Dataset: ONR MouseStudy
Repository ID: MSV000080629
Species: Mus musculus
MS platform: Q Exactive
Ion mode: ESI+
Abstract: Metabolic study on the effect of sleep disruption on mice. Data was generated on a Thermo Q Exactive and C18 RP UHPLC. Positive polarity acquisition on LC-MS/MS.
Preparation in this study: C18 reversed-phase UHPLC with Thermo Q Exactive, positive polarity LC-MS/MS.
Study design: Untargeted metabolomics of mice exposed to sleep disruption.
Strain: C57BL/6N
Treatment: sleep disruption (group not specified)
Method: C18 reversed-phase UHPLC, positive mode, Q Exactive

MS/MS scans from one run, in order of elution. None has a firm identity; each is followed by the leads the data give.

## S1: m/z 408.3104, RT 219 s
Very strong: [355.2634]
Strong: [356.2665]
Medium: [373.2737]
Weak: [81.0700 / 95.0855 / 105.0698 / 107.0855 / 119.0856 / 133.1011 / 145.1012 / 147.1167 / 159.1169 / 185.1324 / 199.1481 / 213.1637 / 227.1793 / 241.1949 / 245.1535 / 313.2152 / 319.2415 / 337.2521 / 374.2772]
Tentatively 7alpha-hydroxy-3-oxo-5beta-cholan-24-oate, CC(CCC(=O)O)C1CCC2C3C(O)CC4CC(=O)CCC4(C)C3CCC12C or a related isomer (C24H38O4, [M+NH4]+). Likely class: Steroids and steroid derivatives. Confidence 0.69.
Chance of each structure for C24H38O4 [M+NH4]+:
- 30% Apocholic acid, CC(CCC(=O)O)C1CCC2=C3CCC4CC(O)CCC4(C)C3CC(O)C21C
- 12% 7alpha-hydroxy-3-oxo-5beta-cholan-24-oate, CC(CCC(=O)O)C1CCC2C3C(O)CC4CC(=O)CCC4(C)C3CCC12C
- 58% not listed
Peak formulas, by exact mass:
- m/z 373.2737 C24H37O3+ (H2O + NH3 lost)
- m/z 355.2634 C24H35O2+ (2 H2O + NH3 lost)
- m/z 337.2521 C24H33O+ (H9NO3 lost)
- m/z 319.2415 C24H31+ (H11NO4 lost)
- m/z 213.1637 C16H21+
- m/z 199.1481 C15H19+
- m/z 159.1169 C12H15+
- m/z 145.1012 C11H13+
- m/z 119.0856 C9H11+
- m/z 107.0855 C8H11+
- m/z 95.0855 C7H11+
- m/z 81.0700 C6H9+

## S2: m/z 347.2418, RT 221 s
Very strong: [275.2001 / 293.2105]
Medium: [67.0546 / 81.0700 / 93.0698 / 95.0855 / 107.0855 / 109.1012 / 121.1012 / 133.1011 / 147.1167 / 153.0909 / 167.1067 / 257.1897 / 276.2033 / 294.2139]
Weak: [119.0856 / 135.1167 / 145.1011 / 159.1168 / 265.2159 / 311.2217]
C18H35O6+; most likely C18H34O6 as [M+H]+. No structure assigned. Likely class: Fatty Acyls. Confidence 1.00.
Chance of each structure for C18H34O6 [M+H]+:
- 30% Phloionic acid, O=C(O)CCCCCCCC(O)C(O)CCCCCCCC(=O)O
- 70% not listed
Peak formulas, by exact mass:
- m/z 311.2217 C18H31O4+ (2 H2O lost)
- m/z 293.2105 C18H29O3+ (3 H2O lost)
- m/z 275.2001 C18H27O2+ (H8O4 lost)
- m/z 265.2159 C17H29O2+ (CH6O4 lost)
- m/z 257.1897 C18H25O+ (H10O5 lost)
- m/z 167.1067 C10H15O2+
- m/z 159.1168 C12H15+
- m/z 153.0909 C9H13O2+
- m/z 147.1167 C11H15+
- m/z 145.1011 C11H13+
- m/z 135.1167 C10H15+
- m/z 119.0856 C9H11+
- m/z 109.1012 C8H13+
- m/z 107.0855 C8H11+
- m/z 95.0855 C7H11+
- m/z 93.0698 C7H9+
- m/z 81.0700 C6H9+
- m/z 67.0546 C5H7+

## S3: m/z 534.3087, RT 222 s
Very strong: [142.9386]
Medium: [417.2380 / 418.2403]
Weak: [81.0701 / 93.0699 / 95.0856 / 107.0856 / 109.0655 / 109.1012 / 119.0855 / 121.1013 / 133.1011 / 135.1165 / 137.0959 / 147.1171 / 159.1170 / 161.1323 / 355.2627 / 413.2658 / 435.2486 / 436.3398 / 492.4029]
By mass alone: 159.1170 C12H15+, 109.1012 C8H13+, 107.0856 C8H11+, 95.0856 C7H11+, 81.0701 C6H9+.

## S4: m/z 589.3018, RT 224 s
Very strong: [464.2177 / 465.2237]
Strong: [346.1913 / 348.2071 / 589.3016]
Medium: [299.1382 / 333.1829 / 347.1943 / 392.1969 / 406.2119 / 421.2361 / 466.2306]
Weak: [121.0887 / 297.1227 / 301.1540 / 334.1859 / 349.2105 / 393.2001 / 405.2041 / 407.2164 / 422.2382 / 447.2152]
C33H41N4O6+; most likely C33H40N4O6 as [M+H]+. No structure assigned. Likely class: Tetrapyrroles and derivatives. Confidence 0.83.
Chance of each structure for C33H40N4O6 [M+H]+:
- 10% CC=C1C(=CC2=NC(=Cc3[nH]c(CC4NC(=O)C(CC)=C4C)c(C)c3CCC(=O)O)C(CCC(=O)O)=C2C)NC(=O)C1C (in silico)
- 90% not listed
Peak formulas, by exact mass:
- m/z 589.3016 precursor
- m/z 465.2237 C26H31N3O5+•
- m/z 464.2177 C26H30N3O5+
- m/z 447.2152 C28H31O5+
- m/z 406.2119 C24H28N3O3+
- m/z 392.1969 C23H26N3O3+
- m/z 348.2071 C22H26N3O+
- m/z 346.1913 C22H24N3O+
- m/z 301.1540 C17H21N2O3+
- m/z 299.1382 C17H19N2O3+

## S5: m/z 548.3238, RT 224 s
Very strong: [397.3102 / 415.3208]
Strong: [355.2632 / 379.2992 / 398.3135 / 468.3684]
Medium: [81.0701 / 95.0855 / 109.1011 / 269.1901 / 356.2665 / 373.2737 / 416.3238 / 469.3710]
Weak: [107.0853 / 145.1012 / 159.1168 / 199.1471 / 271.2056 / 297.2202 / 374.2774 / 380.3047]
Tentative composition C27H50NO8S+.

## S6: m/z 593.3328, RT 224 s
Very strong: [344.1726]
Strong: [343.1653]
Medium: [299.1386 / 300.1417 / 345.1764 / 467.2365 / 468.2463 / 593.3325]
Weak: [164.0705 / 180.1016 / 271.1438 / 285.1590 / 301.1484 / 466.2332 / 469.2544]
C33H45N4O6+; most likely C33H44N4O6 as [M+H]+. No structure assigned. Likely class: Tetrapyrroles and derivatives. Confidence 0.72.
Chance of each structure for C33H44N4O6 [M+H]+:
- 16% CCC1=C(C)C(Cc2[nH]c(C=C3N=C(CC4NC(=O)C(C)C4CC)C(C)=C3CCC(=O)O)c(CCC(=O)O)c2C)NC1=O (in silico)
- 84% not listed
Peak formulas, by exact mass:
- m/z 593.3325 precursor
- m/z 468.2463 C26H34N3O5+
- m/z 466.2332 C26H32N3O5+
- m/z 344.1726 C19H24N2O4+•
- m/z 343.1653 C19H23N2O4+
- m/z 300.1417 C12H20N4O5+•
- m/z 299.1386 C17H19N2O3+
- m/z 285.1590 C17H21N2O2+

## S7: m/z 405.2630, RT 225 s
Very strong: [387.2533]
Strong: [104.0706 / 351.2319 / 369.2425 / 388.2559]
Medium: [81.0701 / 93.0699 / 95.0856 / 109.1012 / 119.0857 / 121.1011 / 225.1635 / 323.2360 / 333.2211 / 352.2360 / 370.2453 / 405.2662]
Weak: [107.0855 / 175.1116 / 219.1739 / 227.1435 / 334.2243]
[M+H]+ of C24H36O5; probably 3a-7,12-diketo-cholanic-acid, CC(CCC(=O)O)C1CCC2C3C(=O)CC4CC(O)CCC4(C)C3CC(=O)C12C or a near isomer. Likely class: Steroids and steroid derivatives. This scan alone may not settle the call. Confidence 0.78.
Chance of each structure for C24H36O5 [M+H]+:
- 41% 3a-7,12-diketo-cholanic-acid, CC(CCC(=O)O)C1CCC2C3C(=O)CC4CC(O)CCC4(C)C3CC(=O)C12C
- 5% CC(CCC(=O)O)C1CC(=O)C2=C3CCC4CC(O)CCC4(C)C3CC(O)C21C
- 4% CC12CCC(O)CC1CC(=O)C1(C)C2CC(=O)C2(C)C(CCCC(=O)O)CCC21
- 4% 3alpha-Hydroxy-11,12-dioxo-5beta-cholan-24-oic Acid, CC(CCC(=O)O)C1CCC2C3CCC4CC(O)CCC4(C)C3C(=O)C(=O)C12C
- 3% 2beta,3beta-Dihydroxy-6-oxo-5alpha-chol-7-en-24-oic acid, CC(CCC(=O)O)C1CCC2C3=CC(=O)C4CC(O)C(O)CC4(C)C3CCC21C
- 43% not listed
Peak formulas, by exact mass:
- m/z 405.2662 precursor
- m/z 387.2533 C24H35O4+ (H2O lost)
- m/z 369.2425 C24H33O3+ (2 H2O lost)
- m/z 351.2319 C24H31O2+ (3 H2O lost)
- m/z 333.2211 C24H29O+ (H8O4 lost)
- m/z 323.2360 C23H31O+ (CH6O4 lost)
- m/z 227.1435 C16H19O+
- m/z 225.1635 C17H21+
- m/z 219.1739 C15H23O+
- m/z 175.1116 C12H15O+
- m/z 119.0857 C9H11+
- m/z 109.1012 C8H13+
- m/z 107.0855 C8H11+
- m/z 95.0856 C7H11+
- m/z 93.0699 C7H9+
- m/z 81.0701 C6H9+

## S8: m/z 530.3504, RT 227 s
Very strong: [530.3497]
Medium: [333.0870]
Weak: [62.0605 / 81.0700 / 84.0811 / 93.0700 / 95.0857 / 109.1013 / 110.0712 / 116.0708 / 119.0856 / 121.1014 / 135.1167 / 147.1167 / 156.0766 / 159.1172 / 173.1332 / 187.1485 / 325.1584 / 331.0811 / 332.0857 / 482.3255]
Tentative composition C28H52NO6S+. This scan alone may not settle the call. Confidence 0.77.
Peak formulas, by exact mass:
- m/z 530.3497 precursor
- m/z 187.1485 C14H19+
- m/z 173.1332 C13H17+
- m/z 159.1172 C12H15+
- m/z 147.1167 C11H15+
- m/z 135.1167 C10H15+
- m/z 119.0856 C9H11+
- m/z 116.0708 C5H10NO2+
- m/z 109.1013 C8H13+
- m/z 95.0857 C7H11+
- m/z 93.0700 C7H9+
- m/z 84.0811 C5H10N+
- m/z 81.0700 C6H9+
- m/z 62.0605 C2H8NO+

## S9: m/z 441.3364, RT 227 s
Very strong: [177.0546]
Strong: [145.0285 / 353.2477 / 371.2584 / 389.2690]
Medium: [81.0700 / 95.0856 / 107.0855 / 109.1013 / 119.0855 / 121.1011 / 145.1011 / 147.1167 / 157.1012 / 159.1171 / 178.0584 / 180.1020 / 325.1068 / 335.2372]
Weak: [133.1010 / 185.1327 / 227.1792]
Ion formula C29H45O3+; adduct and structure open. This scan alone may not settle the call. Confidence 0.96.
Peak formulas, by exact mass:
- m/z 371.2584 C24H35O3+ (C5H10 lost)
- m/z 353.2477 C24H33O2+ (C5H12O lost)
- m/z 227.1792 C17H23+
- m/z 185.1327 C14H17+
- m/z 177.0546 C10H9O3+
- m/z 159.1171 C12H15+
- m/z 157.1012 C12H13+
- m/z 147.1167 C11H15+
- m/z 145.1011 C11H13+
- m/z 145.0285 C9H5O2+
- m/z 119.0855 C9H11+
- m/z 109.1013 C8H13+
- m/z 107.0855 C8H11+
- m/z 95.0856 C7H11+
- m/z 81.0700 C6H9+

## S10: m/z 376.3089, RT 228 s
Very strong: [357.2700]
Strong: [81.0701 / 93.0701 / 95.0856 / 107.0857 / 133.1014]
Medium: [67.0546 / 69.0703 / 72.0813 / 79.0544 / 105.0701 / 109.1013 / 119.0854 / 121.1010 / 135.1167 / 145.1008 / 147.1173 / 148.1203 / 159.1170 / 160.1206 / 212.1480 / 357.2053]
By mass alone: 159.1170 C12H15+, 147.1173 C11H15+, 145.1008 C11H13+, 135.1167 C10H15+, 119.0854 C9H11+, 109.1013 C8H13+, 107.0857 C8H11+, 105.0701 C8H9+, 95.0856 C7H11+, 93.0701 C7H9+, 81.0701 C6H9+, 79.0544 C6H7+, 72.0813 C4H10N+, 69.0703 C5H9+, 67.0546 C5H7+.

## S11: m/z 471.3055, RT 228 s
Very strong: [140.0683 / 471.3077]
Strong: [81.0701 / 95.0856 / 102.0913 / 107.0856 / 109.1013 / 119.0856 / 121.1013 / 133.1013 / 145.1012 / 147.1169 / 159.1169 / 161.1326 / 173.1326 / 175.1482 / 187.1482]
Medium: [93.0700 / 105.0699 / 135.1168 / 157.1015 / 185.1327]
By mass alone: 173.1326 C13H17+, 161.1326 C12H17+, 159.1169 C12H15+, 157.1015 C12H13+, 147.1169 C11H15+, 145.1012 C11H13+, 135.1168 C10H15+, 119.0856 C9H11+, 109.1013 C8H13+, 107.0856 C8H11+, 105.0699 C8H9+, 95.0856 C7H11+, 93.0700 C7H9+, 81.0701 C6H9+.

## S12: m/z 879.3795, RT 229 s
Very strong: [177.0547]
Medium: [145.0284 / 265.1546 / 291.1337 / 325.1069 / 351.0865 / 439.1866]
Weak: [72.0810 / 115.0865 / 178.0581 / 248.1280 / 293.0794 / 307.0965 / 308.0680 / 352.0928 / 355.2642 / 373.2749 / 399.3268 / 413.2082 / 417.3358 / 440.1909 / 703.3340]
Tentative composition C48H55N4O12+. Confidence 0.89.
Peak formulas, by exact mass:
- m/z 439.1866 C24H27N2O6+
- m/z 373.2749 C24H37O3+
- m/z 291.1337 C15H19N2O4+
- m/z 265.1546 C14H21N2O3+
- m/z 177.0547 C10H9O3+
- m/z 145.0284 C9H5O2+
- m/z 115.0865 C5H11N2O+
- m/z 72.0810 C4H10N+

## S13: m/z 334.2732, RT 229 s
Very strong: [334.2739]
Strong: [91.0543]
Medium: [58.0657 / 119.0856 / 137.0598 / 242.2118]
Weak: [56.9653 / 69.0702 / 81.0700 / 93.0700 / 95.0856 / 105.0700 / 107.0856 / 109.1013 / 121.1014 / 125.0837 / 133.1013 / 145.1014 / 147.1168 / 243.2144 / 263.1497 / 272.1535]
C21H36NO2+; most likely C21H36NO2 as [M]+. No structure assigned. Confidence 0.86.
Chance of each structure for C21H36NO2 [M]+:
- 22% C[N+](C)(CCCCCCCCCCCC(=O)O)Cc1ccccc1 (in silico)
- 78% not listed
Peak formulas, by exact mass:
- m/z 334.2739 precursor
- m/z 242.2118 C14H28NO2+ (C7H8 lost)
- m/z 147.1168 C11H15+
- m/z 145.1014 C11H13+
- m/z 137.0598 C8H9O2+
- m/z 119.0856 C9H11+
- m/z 109.1013 C8H13+
- m/z 107.0856 C8H11+
- m/z 105.0700 C8H9+
- m/z 95.0856 C7H11+
- m/z 93.0700 C7H9+
- m/z 91.0543 C7H7+
- m/z 81.0700 C6H9+
- m/z 69.0702 C5H9+
- m/z 58.0657 C3H8N+

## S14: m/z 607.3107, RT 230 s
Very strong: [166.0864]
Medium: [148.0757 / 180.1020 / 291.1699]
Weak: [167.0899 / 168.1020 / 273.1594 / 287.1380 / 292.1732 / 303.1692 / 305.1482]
Tentative composition C33H43N4O7+. Likely class: Tetrapyrroles and derivatives. Confidence 0.88.
Peak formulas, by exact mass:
- m/z 303.1692 C17H23N2O3+
- m/z 291.1699 C16H23N2O3+
- m/z 273.1594 C16H21N2O2+
- m/z 180.1020 C10H14NO2+
- m/z 166.0864 C9H12NO2+
- m/z 148.0757 C9H10NO+

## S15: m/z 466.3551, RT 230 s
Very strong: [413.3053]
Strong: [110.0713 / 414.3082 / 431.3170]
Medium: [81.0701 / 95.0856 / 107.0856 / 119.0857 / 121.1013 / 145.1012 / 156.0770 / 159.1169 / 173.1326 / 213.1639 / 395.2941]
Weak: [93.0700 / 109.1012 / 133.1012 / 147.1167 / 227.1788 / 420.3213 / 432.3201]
Neutral losses: H2O + NH3 to 431.3170. By mass alone: 173.1326 C13H17+, 159.1169 C12H15+, 147.1167 C11H15+, 145.1012 C11H13+, 119.0857 C9H11+, 109.1012 C8H13+, 107.0856 C8H11+, 95.0856 C7H11+, 93.0700 C7H9+, 81.0701 C6H9+.

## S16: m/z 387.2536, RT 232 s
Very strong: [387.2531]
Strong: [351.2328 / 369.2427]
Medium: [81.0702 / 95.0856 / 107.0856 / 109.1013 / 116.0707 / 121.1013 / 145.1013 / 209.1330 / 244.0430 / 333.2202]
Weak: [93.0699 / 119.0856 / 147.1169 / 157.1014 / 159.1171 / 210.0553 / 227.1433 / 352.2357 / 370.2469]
Neutral losses: H2O to 369.2427, 2 H2O to 351.2328. By mass alone: 159.1171 C12H15+, 157.1014 C12H13+, 147.1169 C11H15+, 145.1013 C11H13+, 119.0856 C9H11+, 116.0707 C5H10NO2+, 109.1013 C8H13+, 107.0856 C8H11+, 95.0856 C7H11+, 93.0699 C7H9+, 81.0702 C6H9+.

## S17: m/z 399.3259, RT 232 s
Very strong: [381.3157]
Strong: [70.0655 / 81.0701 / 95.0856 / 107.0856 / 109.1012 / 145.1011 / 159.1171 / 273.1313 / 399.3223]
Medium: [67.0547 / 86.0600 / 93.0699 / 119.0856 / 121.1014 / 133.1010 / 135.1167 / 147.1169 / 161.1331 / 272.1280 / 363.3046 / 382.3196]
Neutral losses: H2O to 381.3157, 2 H2O to 363.3046. By mass alone: 161.1331 C12H17+, 159.1171 C12H15+, 147.1169 C11H15+, 145.1011 C11H13+, 135.1167 C10H15+, 119.0856 C9H11+, 109.1012 C8H13+, 107.0856 C8H11+, 95.0856 C7H11+, 93.0699 C7H9+, 86.0600 C4H8NO+, 81.0701 C6H9+, 70.0655 C4H8N+, 67.0547 C5H7+. Commonly read as 70.0655 (proline immonium), though other structures fit.

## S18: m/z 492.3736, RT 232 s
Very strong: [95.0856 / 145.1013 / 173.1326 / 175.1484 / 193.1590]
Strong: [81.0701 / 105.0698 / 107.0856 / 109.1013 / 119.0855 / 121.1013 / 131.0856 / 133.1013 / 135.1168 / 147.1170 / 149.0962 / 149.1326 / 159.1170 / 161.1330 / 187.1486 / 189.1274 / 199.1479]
By mass alone: 173.1326 C13H17+, 161.1330 C12H17+, 159.1170 C12H15+, 149.1326 C11H17+, 147.1170 C11H15+, 145.1013 C11H13+, 135.1168 C10H15+, 131.0856 C10H11+, 119.0855 C9H11+, 109.1013 C8H13+, 107.0856 C8H11+, 105.0698 C8H9+, 95.0856 C7H11+, 81.0701 C6H9+.

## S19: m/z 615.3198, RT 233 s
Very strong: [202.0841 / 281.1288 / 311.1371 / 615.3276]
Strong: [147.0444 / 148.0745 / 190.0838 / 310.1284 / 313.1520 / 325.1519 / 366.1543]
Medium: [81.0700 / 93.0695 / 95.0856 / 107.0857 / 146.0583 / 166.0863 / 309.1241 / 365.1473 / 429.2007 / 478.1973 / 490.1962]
By mass alone: 107.0857 C8H11+, 95.0856 C7H11+, 93.0695 C7H9+, 81.0700 C6H9+.

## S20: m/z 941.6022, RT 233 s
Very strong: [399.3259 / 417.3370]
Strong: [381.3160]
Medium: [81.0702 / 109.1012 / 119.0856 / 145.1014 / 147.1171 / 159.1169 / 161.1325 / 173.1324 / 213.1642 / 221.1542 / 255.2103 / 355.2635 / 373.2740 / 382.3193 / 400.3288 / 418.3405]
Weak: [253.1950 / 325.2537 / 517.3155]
By mass alone: 173.1324 C13H17+, 161.1325 C12H17+, 159.1169 C12H15+, 147.1171 C11H15+, 145.1014 C11H13+, 119.0856 C9H11+, 109.1012 C8H13+, 81.0702 C6H9+.

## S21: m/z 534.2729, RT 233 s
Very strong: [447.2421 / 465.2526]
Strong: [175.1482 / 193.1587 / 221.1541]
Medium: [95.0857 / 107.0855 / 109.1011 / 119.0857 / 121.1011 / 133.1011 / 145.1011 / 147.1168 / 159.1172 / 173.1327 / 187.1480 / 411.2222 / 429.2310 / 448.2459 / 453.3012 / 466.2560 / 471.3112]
Tentative composition C25H44NO9S+. Confidence 0.69.
Peak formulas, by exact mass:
- m/z 465.2526 C22H41O8S+ (C3H3NO lost)
- m/z 447.2421 C22H39O7S+ (C3H5NO2 lost)
- m/z 429.2310 C22H37O6S+
- m/z 411.2222 C22H35O5S+
- m/z 221.1541 C14H21O2+
- m/z 193.1587 C13H21O+
- m/z 187.1480 C14H19+
- m/z 175.1482 C13H19+
- m/z 173.1327 C13H17+
- m/z 159.1172 C12H15+
- m/z 147.1168 C11H15+
- m/z 145.1011 C11H13+
- m/z 119.0857 C9H11+
- m/z 109.1011 C8H13+
- m/z 107.0855 C8H11+
- m/z 95.0857 C7H11+

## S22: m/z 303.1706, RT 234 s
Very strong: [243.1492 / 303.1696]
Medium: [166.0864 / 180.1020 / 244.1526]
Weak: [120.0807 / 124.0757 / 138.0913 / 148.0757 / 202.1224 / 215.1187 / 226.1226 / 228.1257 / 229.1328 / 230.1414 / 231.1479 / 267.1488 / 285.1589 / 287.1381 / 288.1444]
Tentatively CCC1=C(C)C(=O)NC1=Cc1[nH]c(C)c(CCC(=O)O)c1C or a related isomer (C17H22N2O3, [M+H]+). Likely class: Tetrapyrroles and derivatives. Confidence 0.52.
Chance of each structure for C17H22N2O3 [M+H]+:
- 15% CCC1=C(C)C(=O)NC1=Cc1[nH]c(C)c(CCC(=O)O)c1C
- 5% CCC1=C(CC)C(=Cc2[nH]cc(CCC(=O)O)c2C)NC1=O
- 4% CCC1=C(C)C(=O)NC1=Cc1cc(C)c(CCCC(=O)O)[nH]1
- 76% not listed
Peak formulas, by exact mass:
- m/z 303.1696 precursor
- m/z 285.1589 C17H21N2O2+ (H2O lost)
- m/z 243.1492 C15H19N2O+ (C2H4O2 lost)
- m/z 180.1020 C10H14NO2+
- m/z 166.0864 C9H12NO2+
- m/z 148.0757 C9H10NO+
- m/z 124.0757 C7H10NO+
